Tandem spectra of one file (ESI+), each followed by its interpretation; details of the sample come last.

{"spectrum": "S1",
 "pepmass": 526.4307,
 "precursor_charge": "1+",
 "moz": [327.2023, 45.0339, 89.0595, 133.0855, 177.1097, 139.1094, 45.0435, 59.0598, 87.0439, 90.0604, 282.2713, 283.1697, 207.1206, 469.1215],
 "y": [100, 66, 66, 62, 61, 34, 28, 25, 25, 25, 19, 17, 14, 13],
 "ann": ["C14H31O8+", "C2H5O+", "", "", "", "", "", "", "C4H7O2+", "", "", "", "", ""]}
Assignment: Best ion formula, uncertain: C27H60NO8+. The call may need more than this one scan. Retention time: 117.2 min.
Chance of each structure for C27H56O8 [M+NH4]+: CCCCCCCCCCCCCOCCOCCOCCOCCOCCOCCOCCO (0.06) | CCCCCCCCCCCC(C)OCCOCCOCCOCCOCCOCCOCCO (in silico) (0.05) | CC(C)CCCCCCCCCCOCCOCCOCCOCCOCCOCCOCCO (0.03) | none of these (0.86)

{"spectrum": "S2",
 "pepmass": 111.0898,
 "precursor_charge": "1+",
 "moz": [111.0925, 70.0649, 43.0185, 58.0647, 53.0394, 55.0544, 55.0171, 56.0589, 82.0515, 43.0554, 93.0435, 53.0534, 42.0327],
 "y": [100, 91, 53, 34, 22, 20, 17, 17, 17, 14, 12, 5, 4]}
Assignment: Low-mass fragments fit 70.0649 C4H8N+, 58.0647 C3H8N+. Possible markers: 70.0649 (proline immonium). Retention time: 117.2 min.

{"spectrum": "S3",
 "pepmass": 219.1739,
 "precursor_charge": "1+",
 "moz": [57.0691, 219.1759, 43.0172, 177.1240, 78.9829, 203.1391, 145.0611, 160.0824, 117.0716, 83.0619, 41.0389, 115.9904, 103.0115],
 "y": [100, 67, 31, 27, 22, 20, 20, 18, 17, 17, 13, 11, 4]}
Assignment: Best ion formula, uncertain: C15H23O+. Retention time: 117.5 min.

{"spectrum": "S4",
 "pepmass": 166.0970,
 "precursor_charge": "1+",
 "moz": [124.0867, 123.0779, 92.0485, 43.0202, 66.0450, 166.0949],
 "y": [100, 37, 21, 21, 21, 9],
 "ann": ["C6H10N3+ (C2H2O lost)", "C6H9N3+•", "C6H6N+ (C2H6N2O lost)", "", "", ""]}
Assignment: Best ion formula, uncertain: C8H12N3O+. Retention time: 117.9 min.

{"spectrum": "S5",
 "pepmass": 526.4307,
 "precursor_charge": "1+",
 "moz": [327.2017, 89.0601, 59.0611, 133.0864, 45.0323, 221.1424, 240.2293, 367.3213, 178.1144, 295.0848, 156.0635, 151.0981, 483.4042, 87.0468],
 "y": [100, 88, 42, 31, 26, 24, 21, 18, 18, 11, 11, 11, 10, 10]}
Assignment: Low-mass fragments fit 133.0864 C6H13O3+, 89.0601 C4H9O2+, 59.0611 C2H7N2+, 45.0323 C2H5O+. Possible markers: 133.0864 (polyethylene glycol unit), 89.0601 (polyethylene glycol unit). Retention time: 118.0 min.

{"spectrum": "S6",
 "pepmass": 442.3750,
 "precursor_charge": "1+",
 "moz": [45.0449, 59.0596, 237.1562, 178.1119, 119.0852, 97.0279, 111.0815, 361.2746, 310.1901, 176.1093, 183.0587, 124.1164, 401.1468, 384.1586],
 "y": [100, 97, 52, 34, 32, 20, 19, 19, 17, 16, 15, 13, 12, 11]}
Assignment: Low-mass fragments fit 119.0852 C9H11+, 111.0815 C7H11O+, 59.0596 C2H7N2+. Retention time: 118.0 min.

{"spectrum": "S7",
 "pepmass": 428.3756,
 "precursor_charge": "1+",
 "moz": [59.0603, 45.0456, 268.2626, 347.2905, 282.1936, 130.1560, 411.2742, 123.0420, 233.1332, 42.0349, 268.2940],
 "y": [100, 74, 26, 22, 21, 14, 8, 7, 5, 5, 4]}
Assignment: Low-mass fragments fit 59.0603 C2H7N2+. Tentative formulas, best first: C26H46N5+, score 0.29. Retention time: 118.4 min.

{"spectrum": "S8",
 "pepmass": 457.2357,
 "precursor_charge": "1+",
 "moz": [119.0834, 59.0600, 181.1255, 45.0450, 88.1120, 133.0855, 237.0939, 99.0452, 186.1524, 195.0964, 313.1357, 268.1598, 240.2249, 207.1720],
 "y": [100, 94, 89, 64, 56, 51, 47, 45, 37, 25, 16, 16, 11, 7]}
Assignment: Low-mass fragments fit 88.1120 C5H14N+, 59.0600 C2H7N2+. Retention time: 118.8 min.

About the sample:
Species: Homo sapiens
MS platform: 6545 Q-TOF LC/MS
Study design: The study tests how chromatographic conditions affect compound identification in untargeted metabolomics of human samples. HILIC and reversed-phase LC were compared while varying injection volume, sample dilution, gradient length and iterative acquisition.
Dose: 10 uL injection
Study: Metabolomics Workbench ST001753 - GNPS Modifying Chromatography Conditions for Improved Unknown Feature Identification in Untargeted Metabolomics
Tags: GNPS
Repository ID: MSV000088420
